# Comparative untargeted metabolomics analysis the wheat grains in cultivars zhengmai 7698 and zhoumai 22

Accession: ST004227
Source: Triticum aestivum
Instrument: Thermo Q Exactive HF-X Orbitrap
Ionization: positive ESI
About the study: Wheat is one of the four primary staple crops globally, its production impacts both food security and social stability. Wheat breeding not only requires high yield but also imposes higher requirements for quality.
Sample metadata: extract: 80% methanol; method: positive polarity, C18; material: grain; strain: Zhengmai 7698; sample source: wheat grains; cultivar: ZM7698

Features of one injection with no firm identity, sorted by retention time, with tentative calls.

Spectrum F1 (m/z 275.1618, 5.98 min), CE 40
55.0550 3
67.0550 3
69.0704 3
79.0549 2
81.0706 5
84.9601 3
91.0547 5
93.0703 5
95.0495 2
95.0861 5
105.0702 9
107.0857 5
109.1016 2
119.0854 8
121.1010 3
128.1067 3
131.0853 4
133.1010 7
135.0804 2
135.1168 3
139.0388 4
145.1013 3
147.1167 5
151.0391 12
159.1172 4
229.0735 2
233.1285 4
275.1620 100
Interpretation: Ion formula probably C15H24NaO3+. Another ion of the same compound would help confirm this. Confidence 0.86. The spectrum may be mixed.
Annotated peaks: 55.0550 C4H7+; 67.0550 C5H7+; 69.0704 C5H9+; 79.0549 C6H7+; 81.0706 C6H9+; 91.0547 C7H7+; 93.0703 C7H9+; 95.0495 C6H7O+; 95.0861 C7H11+; 105.0702 C8H9+; 107.0857 C8H11+; 109.1016 C8H13+; 119.0854 C9H11+; 121.1010 C9H13+; 131.0853 C10H11+; 133.1010 C10H13+; 135.0804 C9H11O+; 135.1168 C10H15+; 139.0388 C7H7O3+; 145.1013 C11H13+; 147.1167 C11H15+; 159.1172 C12H15+; 275.1620 C15H24NaO3+ precursor

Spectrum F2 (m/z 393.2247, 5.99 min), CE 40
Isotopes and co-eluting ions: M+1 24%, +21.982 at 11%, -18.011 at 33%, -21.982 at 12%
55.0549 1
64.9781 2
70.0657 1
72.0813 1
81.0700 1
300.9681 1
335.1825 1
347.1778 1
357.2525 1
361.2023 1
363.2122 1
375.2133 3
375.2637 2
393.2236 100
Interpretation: Small ions: 81.0700 C6H9+, 72.0813 C4H10N+, 70.0657 C4H8N+, 55.0549 C4H7+. Commonly read as 70.0657 (proline immonium), though other structures fit.

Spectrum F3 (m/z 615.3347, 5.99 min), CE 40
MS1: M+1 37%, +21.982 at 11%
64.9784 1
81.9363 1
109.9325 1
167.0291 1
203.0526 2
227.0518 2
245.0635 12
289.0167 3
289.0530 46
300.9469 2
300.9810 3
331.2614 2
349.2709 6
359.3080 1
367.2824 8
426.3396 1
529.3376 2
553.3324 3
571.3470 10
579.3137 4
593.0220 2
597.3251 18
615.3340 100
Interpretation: Likely formula C29H52O12 ([M+Na]+, ion C29H52NaO12+). Confidence 0.89.
Annotated peaks: 245.0635 C8H14NaO7+; 289.0167 C8H10NaO10+; 289.0530 C9H14NaO9+; 331.2614 C20H36NaO2+; 349.2709 C20H38NaO3+; 367.2824 C20H40NaO4+; 571.3470 C28H52NaO10+; 597.3251 C29H50NaO11+; 615.3340 C29H52NaO12+ precursor

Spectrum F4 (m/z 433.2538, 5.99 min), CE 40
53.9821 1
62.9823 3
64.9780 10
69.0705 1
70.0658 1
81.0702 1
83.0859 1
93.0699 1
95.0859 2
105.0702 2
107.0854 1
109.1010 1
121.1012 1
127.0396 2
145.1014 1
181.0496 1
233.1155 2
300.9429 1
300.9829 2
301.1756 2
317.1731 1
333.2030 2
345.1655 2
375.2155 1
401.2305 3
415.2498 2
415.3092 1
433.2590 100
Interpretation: Small ions: 145.1014 C11H13+, 127.0396 C6H7O3+, 121.1012 C9H13+, 109.1010 C8H13+, 107.0854 C8H11+, 105.0702 C8H9+, 95.0859 C7H11+, 93.0699 C7H9+, 83.0859 C6H11+, 81.0702 C6H9+, 70.0658 C4H8N+, 69.0705 C5H9+. The spectrum may be mixed.

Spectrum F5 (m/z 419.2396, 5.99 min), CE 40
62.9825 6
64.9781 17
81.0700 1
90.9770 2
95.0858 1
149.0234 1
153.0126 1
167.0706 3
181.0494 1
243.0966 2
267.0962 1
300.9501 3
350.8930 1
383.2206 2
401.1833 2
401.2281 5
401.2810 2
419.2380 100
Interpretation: Small ions: 95.0858 C7H11+, 81.0700 C6H9+. The spectrum may be mixed.

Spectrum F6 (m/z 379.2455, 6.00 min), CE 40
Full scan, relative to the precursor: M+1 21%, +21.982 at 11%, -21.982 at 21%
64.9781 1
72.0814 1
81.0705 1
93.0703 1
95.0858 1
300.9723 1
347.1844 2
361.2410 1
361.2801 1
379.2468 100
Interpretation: Composition C20H36NaO5+; not identified further. Another ion of the same compound would help confirm this.

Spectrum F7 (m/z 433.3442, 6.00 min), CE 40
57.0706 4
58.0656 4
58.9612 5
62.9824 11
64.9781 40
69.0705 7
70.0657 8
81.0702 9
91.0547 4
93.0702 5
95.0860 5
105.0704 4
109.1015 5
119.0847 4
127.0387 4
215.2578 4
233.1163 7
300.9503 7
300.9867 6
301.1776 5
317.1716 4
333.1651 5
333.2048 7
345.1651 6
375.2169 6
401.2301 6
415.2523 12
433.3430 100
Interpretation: Small ions: 109.1015 C8H13+, 105.0704 C8H9+, 95.0860 C7H11+, 93.0702 C7H9+, 91.0547 C7H7+, 81.0702 C6H9+, 70.0657 C4H8N+, 69.0705 C5H9+, 58.0656 C3H8N+, 57.0706 C4H9+. Commonly read as 70.0657 (proline immonium), though other structures fit. The spectrum may be mixed.

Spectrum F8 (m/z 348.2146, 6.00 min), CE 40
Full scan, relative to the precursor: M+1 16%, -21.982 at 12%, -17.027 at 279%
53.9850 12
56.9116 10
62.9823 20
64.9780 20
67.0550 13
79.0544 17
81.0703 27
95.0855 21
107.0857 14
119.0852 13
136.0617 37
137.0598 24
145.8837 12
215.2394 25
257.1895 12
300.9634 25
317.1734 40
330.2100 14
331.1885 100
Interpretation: Mass differences fit NH3 to 331.1885, CH5N to 317.1734. Small ions: 119.0852 C9H11+, 107.0857 C8H11+, 95.0855 C7H11+, 81.0703 C6H9+, 79.0544 C6H7+, 67.0550 C5H7+.

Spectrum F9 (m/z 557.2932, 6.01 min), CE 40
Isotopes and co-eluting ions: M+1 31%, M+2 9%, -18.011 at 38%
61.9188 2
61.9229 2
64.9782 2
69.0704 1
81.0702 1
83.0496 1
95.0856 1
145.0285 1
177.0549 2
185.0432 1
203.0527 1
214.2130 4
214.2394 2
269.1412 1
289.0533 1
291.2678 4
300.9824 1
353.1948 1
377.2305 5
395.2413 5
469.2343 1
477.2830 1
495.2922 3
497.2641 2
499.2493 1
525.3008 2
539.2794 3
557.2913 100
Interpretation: Likely formula C26H46O11 ([M+Na]+, ion C26H46NaO11+). Confidence 0.88.
Annotated peaks: 69.0704 C5H9+; 81.0702 C6H9+; 83.0496 C5H7O+; 95.0856 C7H11+; 145.0285 C9H5O2+; 177.0549 C10H9O3+; 185.0432 C6H10NaO5+; 203.0527 C6H12NaO6+; 289.0533 C9H14NaO9+; 353.1948 C17H30NaO6+; 377.2305 C20H34NaO5+; 395.2413 C20H36NaO6+; 477.2830 C25H42NaO7+; 495.2922 C25H44NaO8+; 557.2913 C26H46NaO11+ precursor

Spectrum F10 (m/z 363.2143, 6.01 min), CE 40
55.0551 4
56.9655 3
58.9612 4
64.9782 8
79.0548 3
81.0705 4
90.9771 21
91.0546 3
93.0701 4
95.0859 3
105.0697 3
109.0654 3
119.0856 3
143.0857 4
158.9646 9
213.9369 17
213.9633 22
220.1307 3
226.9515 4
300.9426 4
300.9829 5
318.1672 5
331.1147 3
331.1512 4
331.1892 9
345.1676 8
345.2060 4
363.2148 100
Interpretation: Mass differences fit CH4O to 331.1892. Small ions: 143.0857 C11H11+, 119.0856 C9H11+, 109.0654 C7H9O+, 105.0697 C8H9+, 95.0859 C7H11+, 93.0701 C7H9+, 91.0546 C7H7+, 81.0705 C6H9+, 79.0548 C6H7+, 55.0551 C4H7+. The spectrum may be mixed.

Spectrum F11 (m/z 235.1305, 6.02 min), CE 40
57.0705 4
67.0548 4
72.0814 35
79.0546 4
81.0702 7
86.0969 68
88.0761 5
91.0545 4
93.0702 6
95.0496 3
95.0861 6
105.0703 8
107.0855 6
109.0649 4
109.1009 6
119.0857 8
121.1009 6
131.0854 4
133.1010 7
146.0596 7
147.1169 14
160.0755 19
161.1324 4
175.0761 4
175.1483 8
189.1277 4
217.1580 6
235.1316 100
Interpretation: Small ions: 121.1009 C9H13+, 109.1009 C8H13+, 109.0649 C7H9O+, 107.0855 C8H11+, 95.0861 C7H11+, 93.0702 C7H9+, 88.0761 C4H10NO+, 86.0969 C5H12N+, 81.0702 C6H9+, 79.0546 C6H7+, 72.0814 C4H10N+, 67.0548 C5H7+, 57.0705 C4H9+. Commonly read as 86.0969 (leucine or isoleucine immonium), though other structures fit. The spectrum may be mixed.

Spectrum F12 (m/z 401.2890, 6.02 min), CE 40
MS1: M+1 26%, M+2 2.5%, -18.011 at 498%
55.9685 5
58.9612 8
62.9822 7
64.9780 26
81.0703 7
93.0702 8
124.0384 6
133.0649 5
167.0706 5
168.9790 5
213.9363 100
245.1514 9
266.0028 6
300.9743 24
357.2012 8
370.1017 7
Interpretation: Small ions: 93.0702 C7H9+, 81.0703 C6H9+.

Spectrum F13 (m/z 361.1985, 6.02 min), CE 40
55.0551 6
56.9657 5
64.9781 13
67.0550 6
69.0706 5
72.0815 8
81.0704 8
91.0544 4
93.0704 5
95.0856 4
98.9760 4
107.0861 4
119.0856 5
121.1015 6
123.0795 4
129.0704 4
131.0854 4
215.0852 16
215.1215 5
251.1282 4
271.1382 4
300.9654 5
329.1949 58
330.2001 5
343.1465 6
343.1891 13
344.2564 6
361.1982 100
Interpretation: Small ions: 131.0854 C10H11+, 129.0704 C10H9+, 121.1015 C9H13+, 119.0856 C9H11+, 107.0861 C8H11+, 95.0856 C7H11+, 93.0704 C7H9+, 91.0544 C7H7+, 81.0704 C6H9+, 72.0815 C4H10N+, 69.0706 C5H9+, 67.0550 C5H7+, 55.0551 C4H7+. The spectrum may be mixed.

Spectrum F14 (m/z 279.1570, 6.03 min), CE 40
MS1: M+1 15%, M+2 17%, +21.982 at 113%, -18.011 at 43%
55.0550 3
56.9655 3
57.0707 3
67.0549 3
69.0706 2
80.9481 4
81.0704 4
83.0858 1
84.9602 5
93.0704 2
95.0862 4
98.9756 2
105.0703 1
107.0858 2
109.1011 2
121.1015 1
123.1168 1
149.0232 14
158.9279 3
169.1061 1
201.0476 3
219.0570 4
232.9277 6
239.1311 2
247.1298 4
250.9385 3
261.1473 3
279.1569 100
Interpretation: Ion formula probably C14H24NaO4+. This spectrum alone may not be enough to confirm it.

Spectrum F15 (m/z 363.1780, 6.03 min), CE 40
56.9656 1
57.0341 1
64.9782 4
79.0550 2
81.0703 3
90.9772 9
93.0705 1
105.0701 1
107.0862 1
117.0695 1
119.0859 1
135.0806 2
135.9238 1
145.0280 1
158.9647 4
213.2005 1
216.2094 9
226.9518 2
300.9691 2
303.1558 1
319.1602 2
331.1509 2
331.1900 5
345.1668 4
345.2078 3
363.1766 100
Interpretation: Ion formula probably C18H28NaO6+. The spectrum may be mixed.

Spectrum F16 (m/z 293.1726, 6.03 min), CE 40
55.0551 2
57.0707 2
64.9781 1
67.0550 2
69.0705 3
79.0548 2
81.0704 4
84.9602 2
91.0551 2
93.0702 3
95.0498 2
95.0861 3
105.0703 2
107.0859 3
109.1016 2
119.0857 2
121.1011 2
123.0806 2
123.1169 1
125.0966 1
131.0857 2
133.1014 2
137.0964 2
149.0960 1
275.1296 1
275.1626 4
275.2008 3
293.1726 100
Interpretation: Likely formula C15H26O4 ([M+Na]+, ion C15H26NaO4+). Confidence 0.72. The spectrum may be mixed.
Annotated peaks: 55.0551 C4H7+; 57.0707 C4H9+; 67.0550 C5H7+; 69.0705 C5H9+; 79.0548 C6H7+; 81.0704 C6H9+; 91.0551 C7H7+; 93.0702 C7H9+; 95.0498 C6H7O+; 95.0861 C7H11+; 105.0703 C8H9+; 107.0859 C8H11+; 109.1016 C8H13+; 119.0857 C9H11+; 121.1011 C9H13+; 123.0806 C8H11O+; 123.1169 C9H15+; 125.0966 C8H13O+; 131.0857 C10H11+; 133.1014 C10H13+; 137.0964 C9H13O+; 149.0960 C10H13O+; 275.1626 C15H24NaO3+; 293.1726 C15H26NaO4+ precursor

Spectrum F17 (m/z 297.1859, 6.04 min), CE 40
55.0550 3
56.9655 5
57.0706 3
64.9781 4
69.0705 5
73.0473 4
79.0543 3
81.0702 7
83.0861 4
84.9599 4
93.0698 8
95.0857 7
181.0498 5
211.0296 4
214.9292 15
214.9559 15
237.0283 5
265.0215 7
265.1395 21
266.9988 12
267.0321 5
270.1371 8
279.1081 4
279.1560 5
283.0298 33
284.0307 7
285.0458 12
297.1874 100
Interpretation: Small ions: 95.0857 C7H11+, 93.0698 C7H9+, 83.0861 C6H11+, 81.0702 C6H9+, 79.0543 C6H7+, 69.0705 C5H9+, 57.0706 C4H9+, 55.0550 C4H7+. The spectrum may be mixed.

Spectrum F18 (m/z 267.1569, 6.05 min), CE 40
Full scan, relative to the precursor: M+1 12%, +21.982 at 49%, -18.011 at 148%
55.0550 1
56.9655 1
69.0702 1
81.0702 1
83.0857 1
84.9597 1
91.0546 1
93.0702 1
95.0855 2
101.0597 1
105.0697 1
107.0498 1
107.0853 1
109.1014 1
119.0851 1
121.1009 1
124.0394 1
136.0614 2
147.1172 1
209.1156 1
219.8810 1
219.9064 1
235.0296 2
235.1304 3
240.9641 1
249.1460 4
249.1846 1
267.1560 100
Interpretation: Ion formula probably C13H24NaO4+. Another ion of the same compound would help confirm this. Confidence 0.80.
Annotated peaks: 55.0550 C4H7+; 69.0702 C5H9+; 81.0702 C6H9+; 83.0857 C6H11+; 91.0546 C7H7+; 93.0702 C7H9+; 95.0855 C7H11+; 101.0597 C5H9O2+; 105.0697 C8H9+; 107.0498 C7H7O+; 107.0853 C8H11+; 109.1014 C8H13+; 119.0851 C9H11+; 121.1009 C9H13+; 147.1172 C11H15+; 209.1156 C10H18NaO3+; 235.1304 C12H20NaO3+; 249.1460 C13H22NaO3+; 267.1560 C13H24NaO4+ precursor

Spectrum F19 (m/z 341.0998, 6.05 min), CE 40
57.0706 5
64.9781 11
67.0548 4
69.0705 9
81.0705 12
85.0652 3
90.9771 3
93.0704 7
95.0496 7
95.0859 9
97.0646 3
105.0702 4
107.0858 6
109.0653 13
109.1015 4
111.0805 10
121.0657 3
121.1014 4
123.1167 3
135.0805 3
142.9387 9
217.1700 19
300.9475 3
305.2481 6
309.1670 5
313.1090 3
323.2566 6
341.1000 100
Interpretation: Likely formula C17H18O6 ([M+Na]+, ion C17H18NaO6+). Confidence 0.74. The spectrum may be mixed.
Annotated peaks: 57.0706 C4H9+; 67.0548 C5H7+; 69.0705 C5H9+; 81.0705 C6H9+; 85.0652 C5H9O+; 93.0704 C7H9+; 95.0496 C6H7O+; 95.0859 C7H11+; 97.0646 C6H9O+; 105.0702 C8H9+; 107.0858 C8H11+; 109.0653 C7H9O+; 109.1015 C8H13+; 111.0805 C7H11O+; 121.0657 C8H9O+; 121.1014 C9H13+; 123.1167 C9H15+; 135.0805 C9H11O+; 341.1000 C17H18NaO6+ precursor
